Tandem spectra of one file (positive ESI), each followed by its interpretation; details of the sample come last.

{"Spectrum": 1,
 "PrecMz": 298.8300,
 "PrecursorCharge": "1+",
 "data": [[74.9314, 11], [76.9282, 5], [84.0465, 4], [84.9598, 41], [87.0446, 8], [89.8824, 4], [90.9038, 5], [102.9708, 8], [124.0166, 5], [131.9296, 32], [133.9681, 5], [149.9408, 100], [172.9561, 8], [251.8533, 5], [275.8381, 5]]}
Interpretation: Likely inorganic or metal-containing ion. Retention 6.8 min.

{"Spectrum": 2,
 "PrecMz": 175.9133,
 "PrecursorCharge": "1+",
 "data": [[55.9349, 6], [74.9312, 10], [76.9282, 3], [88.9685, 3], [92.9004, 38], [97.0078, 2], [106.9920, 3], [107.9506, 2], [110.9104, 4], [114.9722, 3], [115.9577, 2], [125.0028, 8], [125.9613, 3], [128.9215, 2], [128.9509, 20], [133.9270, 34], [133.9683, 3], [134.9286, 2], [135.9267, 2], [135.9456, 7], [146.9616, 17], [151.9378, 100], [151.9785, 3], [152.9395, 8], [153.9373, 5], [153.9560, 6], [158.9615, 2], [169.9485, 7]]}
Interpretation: Likely inorganic or metal-containing ion. Retention 6.8 min.

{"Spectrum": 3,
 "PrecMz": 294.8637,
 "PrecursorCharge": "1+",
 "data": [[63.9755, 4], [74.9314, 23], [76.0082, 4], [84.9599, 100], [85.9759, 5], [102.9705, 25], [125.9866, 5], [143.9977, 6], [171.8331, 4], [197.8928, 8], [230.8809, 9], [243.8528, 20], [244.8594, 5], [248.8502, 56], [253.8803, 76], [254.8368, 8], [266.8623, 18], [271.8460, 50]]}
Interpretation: Likely inorganic or metal-containing ion. Retention 6.8 min.

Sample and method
Mass spectrometer: Q Exactive
Sample: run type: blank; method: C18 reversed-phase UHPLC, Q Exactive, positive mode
Dataset: EMP 500 Metabolomics
Repository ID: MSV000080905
